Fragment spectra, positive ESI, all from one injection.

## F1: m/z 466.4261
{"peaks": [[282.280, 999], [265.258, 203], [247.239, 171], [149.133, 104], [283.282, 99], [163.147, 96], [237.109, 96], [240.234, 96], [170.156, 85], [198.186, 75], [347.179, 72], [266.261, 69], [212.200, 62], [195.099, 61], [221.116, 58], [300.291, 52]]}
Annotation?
Ion formula C29H56NO3+; adduct and structure open. This scan alone may not settle the call. Elutes at 6.2 min.

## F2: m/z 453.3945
{"peaks": [[163.149, 999], [417.373, 869, "C28H49O2+ loss of 2 H2O"], [149.131, 508, "C11H17+"], [399.361, 457, "C28H47O+ loss of 3 H2O"], [219.211, 375, "C16H27+"], [268.264, 373], [418.376, 358], [161.133, 352, "C12H17+"], [147.118, 351], [177.165, 351], [181.159, 349, "C12H21O+"], [237.220, 340, "C16H29O+"], [195.175, 245], [167.142, 228, "C11H19O+"], [205.198, 193], [223.204, 178, "C15H27O+"], [145.100, 177, "C11H13+"], [153.128, 167, "C10H17O+"]]}
Identity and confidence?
C28H53O4+; most likely C28H52O4 as [M+H]+. No structure assigned. Class: Fatty Acyls. This scan alone may not settle the call. Elutes at 6.2 min.

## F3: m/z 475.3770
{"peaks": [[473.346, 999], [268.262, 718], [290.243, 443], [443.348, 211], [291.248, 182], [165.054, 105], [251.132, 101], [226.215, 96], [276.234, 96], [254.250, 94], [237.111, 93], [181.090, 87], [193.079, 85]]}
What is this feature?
Tentative composition C28H52NaO4+. This scan alone may not settle the call. Elutes at 6.3 min.

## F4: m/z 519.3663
{"peaks": [[519.366, 999, "C29H52NaO6+ precursor"], [335.218, 244, "C18H32NaO4+"], [517.376, 108], [349.236, 90, "C21H33O4+"], [336.221, 70], [363.253, 56], [517.455, 50], [307.189, 42, "C18H27O4+"], [321.204, 34], [364.252, 26], [350.236, 24], [459.422, 16], [193.084, 15], [211.128, 14], [517.280, 12], [334.232, 12], [223.097, 12, "C12H15O4+"], [181.082, 11, "C8H14NaO3+"]]}
What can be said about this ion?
C29H52NaO6+; most likely C29H52O6 as [M+Na]+. No structure assigned. This scan alone may not settle the call. Elutes at 6.3 min.

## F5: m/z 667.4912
{"peaks": [[667.491, 999, "C40H68NaO6+ precursor"], [455.313, 694, "C27H44NaO4+"], [469.331, 384, "C30H45O4+"], [456.318, 199], [470.336, 145], [665.459, 86], [473.326, 48, "C29H45O5+"], [457.323, 43], [487.343, 34]]}
What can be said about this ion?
Tentative composition C40H68NaO6+. Elutes at 6.3 min.

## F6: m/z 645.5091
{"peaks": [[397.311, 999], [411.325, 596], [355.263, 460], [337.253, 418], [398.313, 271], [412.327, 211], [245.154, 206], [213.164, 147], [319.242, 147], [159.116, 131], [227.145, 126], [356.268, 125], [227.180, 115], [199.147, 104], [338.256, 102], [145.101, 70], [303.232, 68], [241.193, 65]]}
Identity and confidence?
Ion formula C40H69O6+; adduct and structure open. Elutes at 6.3 min.

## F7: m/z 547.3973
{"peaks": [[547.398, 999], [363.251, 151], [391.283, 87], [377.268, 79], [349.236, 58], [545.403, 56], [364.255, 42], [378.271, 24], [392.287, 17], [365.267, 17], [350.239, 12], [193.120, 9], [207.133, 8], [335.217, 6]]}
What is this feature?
Tentative composition C31H56NaO6+. This ion alone may not settle the call. Elutes at 6.3 min.

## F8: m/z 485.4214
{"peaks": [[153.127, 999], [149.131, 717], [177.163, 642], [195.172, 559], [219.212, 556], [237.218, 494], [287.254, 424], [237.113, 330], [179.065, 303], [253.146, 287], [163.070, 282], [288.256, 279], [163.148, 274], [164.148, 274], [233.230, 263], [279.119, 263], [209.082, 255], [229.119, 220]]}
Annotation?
Tentative composition C29H57O5+. This scan alone may not settle the call. Some main peaks are unassigned, so the spectrum may be mixed. Elutes at 6.4 min.

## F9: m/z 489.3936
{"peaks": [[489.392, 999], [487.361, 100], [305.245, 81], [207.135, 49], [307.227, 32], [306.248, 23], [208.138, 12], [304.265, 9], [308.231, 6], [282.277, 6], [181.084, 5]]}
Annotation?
Ion formula C31H53O4+; adduct and structure open. This scan alone may not settle the call. Elutes at 6.4 min.

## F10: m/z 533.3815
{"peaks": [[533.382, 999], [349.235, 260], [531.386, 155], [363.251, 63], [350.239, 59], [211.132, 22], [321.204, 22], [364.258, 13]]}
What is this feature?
Tentative composition C30H54NaO6+. This scan alone may not settle the call. Elutes at 6.5 min.

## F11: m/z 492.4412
{"peaks": [[308.295, 999, "C20H38NO+"], [310.309, 261, "C20H40NO+"], [309.299, 251], [489.410, 98], [170.155, 58], [156.139, 55, "C9H18NO+"], [198.188, 44]]}
What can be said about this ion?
Tentative composition C31H58NO3+. Elutes at 6.5 min.

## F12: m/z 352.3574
{"peaks": [[312.325, 999, "C20H42NO+ loss of C3H4"], [313.328, 188], [352.359, 83, "C23H46NO+ precursor"], [223.094, 61], [293.137, 52]]}
What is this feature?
Ion formula C23H46NO+; adduct and structure open. This scan alone may not settle the call. Elutes at 6.6 min.

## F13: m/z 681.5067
{"peaks": [[455.313, 999], [681.507, 874, "C41H70NaO6+ precursor"], [679.476, 424], [456.316, 272], [505.350, 144, "C30H49O6+"], [349.236, 139, "C21H33O4+"], [499.378, 93, "C32H51O4+"], [357.276, 86, "C22H38NaO2+"], [255.120, 84, "C11H20NaO5+"], [353.232, 74, "C20H33O5+"], [473.319, 70], [678.482, 70], [335.222, 60, "C20H31O4+"], [149.133, 59], [197.116, 46], [333.204, 45, "C18H30NaO4+"], [237.108, 44, "C11H18NaO4+"], [363.218, 44]]}
Best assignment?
C41H70NaO6+; most likely C41H70O6 as [M+Na]+. No structure assigned. Class: Steroids and steroid derivatives. This ion alone may not settle the call. Elutes at 6.6 min.

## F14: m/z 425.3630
{"peaks": [[149.131, 999, "C11H17+"], [167.142, 631, "C11H19O+"], [163.148, 584, "C12H19+"], [181.158, 402, "C12H21O+"], [185.154, 386, "C11H21O2+"], [199.170, 203], [150.135, 109], [164.150, 77], [182.161, 50], [181.084, 44], [237.108, 44], [168.144, 44]]}
Annotation?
C26H49O4+; most likely C26H48O4 as [M+H]+. No structure assigned. Class: Fatty Acyls. Elutes at 6.6 min.
Candidates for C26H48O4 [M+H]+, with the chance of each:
30% 3-[(Z)-pentadec-9-enoyl]oxyundecanoic acid, CCCCCC=CCCCCCCCC(=O)OC(CCCCCCCC)CC(=O)O
14% 3-[(Z)-tetradec-7-enoyl]oxydodecanoic acid, CCCCCCC=CCCCCCC(=O)OC(CCCCCCCCC)CC(=O)O
13% 2-[(Z)-dodec-5-enoyl]oxytetradecanoic acid, CCCCCCC=CCCCC(=O)OC(CCCCCCCCCCCC)C(=O)O
6% 7-[(Z)-pentadec-9-enoyl]oxyundecanoic acid, CCCCCC=CCCCCCCCC(=O)OC(CCCC)CCCCCC(=O)O
6% 7-[(Z)-tetradec-9-enoyl]oxydodecanoic acid, CCCCC=CCCCCCCCC(=O)OC(CCCCC)CCCCCC(=O)O
31% not listed

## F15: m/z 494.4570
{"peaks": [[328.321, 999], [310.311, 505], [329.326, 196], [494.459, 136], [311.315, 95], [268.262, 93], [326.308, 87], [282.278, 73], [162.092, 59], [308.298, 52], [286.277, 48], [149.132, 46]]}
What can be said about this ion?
Tentative composition C31H60NO3+. Elutes at 6.7 min.

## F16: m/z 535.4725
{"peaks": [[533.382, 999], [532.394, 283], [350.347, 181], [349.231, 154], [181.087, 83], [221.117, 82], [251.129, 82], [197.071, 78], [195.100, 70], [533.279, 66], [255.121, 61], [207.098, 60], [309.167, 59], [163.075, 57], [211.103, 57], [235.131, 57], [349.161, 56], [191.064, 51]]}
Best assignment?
Tentative composition C34H63O4+. This scan alone may not settle the call. Some main peaks are unassigned, so the spectrum may be mixed. Elutes at 6.7 min.

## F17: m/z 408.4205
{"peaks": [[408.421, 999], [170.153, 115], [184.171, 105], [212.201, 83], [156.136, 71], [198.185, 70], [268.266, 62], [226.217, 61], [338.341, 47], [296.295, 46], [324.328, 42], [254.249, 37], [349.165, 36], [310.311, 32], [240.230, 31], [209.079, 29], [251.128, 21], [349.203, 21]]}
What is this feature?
Tentative composition C27H54NO+. This scan alone may not settle the call. Elutes at 6.8 min.

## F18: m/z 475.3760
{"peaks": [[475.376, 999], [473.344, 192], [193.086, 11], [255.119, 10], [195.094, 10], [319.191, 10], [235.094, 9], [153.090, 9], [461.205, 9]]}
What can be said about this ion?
Ion formula C28H52NaO4+; adduct and structure open. This scan alone may not settle the call. Elutes at 6.9 min.

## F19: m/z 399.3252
{"peaks": [[357.279, 999, "C24H37O2+ loss of C3H6"], [147.116, 663, "C11H15+"], [201.162, 578, "C15H21+"], [215.180, 559, "C16H23+"], [161.132, 545, "C12H17+"], [175.149, 485, "C13H19+"], [195.137, 420, "C12H19O2+"], [149.132, 355, "C11H17+"], [163.148, 315, "C12H19+"], [159.115, 298], [145.100, 276, "C11H13+"], [203.178, 249, "C15H23+"], [275.201, 235], [187.148, 231, "C14H19+"], [358.281, 213], [193.123, 212, "C12H17O2+"], [243.209, 212], [189.164, 211, "C14H21+"]]}
Annotation?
Tentative composition C27H43O2+. Elutes at 6.9 min.
Candidates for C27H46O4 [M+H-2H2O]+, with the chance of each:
8% CC(C)OC(=O)CCC(C)C1CCC2C3C(O)CC4CC(O)CCC4(C)C3CCC12C
6% CC(C)OC(=O)CCC(C)C1CCC2C3CC(O)C4CC(O)CCC4(C)C3CCC12C (in silico)
5% CC(C)OC1CC2CC(O)CCC2(C)C2CCC3(C)C(C(C)CCC(=O)O)CCC3C12
4% CC(C)OC1CCC2(C)C(C1)CC(O)C1C2CCC2(C)C(C(C)CCC(=O)O)CCC12
77% not listed

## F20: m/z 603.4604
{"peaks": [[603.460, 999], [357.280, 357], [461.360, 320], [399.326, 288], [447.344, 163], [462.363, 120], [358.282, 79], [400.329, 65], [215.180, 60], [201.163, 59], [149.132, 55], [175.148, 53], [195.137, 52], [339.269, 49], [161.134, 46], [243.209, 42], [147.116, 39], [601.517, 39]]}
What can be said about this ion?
By mass alone: 149.132 C11H17+, 147.116 C11H15+. Elutes at 6.9 min.

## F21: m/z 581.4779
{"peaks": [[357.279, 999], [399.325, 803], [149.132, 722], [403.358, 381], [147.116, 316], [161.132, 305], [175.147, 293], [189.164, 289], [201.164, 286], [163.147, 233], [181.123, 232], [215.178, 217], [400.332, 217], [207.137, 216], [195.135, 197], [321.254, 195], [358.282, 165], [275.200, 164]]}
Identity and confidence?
Tentative composition C35H65O6+. This ion alone may not settle the call. Elutes at 6.9 min.

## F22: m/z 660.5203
{"peaks": [[399.325, 999, "C27H43O2+"], [357.278, 944, "C24H37O2+"], [400.328, 308], [358.281, 197], [339.266, 177], [201.162, 167], [215.179, 155, "C16H23+"], [161.132, 93, "C12H17+"], [175.147, 83, "C13H19+"], [359.289, 79], [195.137, 78, "C12H19O2+"], [249.185, 78], [181.122, 77, "C11H17O2+"], [243.211, 73, "C18H27+"], [189.163, 73, "C14H21+"], [221.152, 70], [147.117, 66, "C11H15+"], [149.133, 63, "C11H17+"]]}
Annotation?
Tentative composition C40H70NO6+. Elutes at 6.9 min.

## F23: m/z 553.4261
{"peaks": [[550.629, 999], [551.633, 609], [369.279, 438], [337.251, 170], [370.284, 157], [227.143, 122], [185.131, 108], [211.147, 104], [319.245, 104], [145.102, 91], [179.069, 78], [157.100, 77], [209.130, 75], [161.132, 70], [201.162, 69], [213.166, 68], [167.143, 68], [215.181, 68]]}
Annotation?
By mass alone: 161.132 C12H17+, 157.100 C12H13+. Elutes at 6.9 min.

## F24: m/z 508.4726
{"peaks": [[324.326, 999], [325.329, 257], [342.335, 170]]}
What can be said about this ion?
Tentative composition C32H62NO3+. This scan alone may not settle the call. Elutes at 7.0 min.

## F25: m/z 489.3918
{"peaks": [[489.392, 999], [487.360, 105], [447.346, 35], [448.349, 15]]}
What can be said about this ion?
Ion formula C29H54NaO4+; adduct and structure open. This ion alone may not settle the call. Elutes at 7.1 min.

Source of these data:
MS platform: maXis
Preparation in this study: Chemically synthesized acyl ester mixtures; LC-MS/MS on Bruker maXis HD Q-ToF, Kinetex polar C18 column, water/acetonitrile with 0.1% formic acid gradient, positive mode.
Sample metadata: run type: standard; material: synthetic acyl ester mixture with fatty acid C11:1; method: LC-MS/MS, maXis Q-ToF, positive mode
Data set: Synthetic mixtures of acyl esters
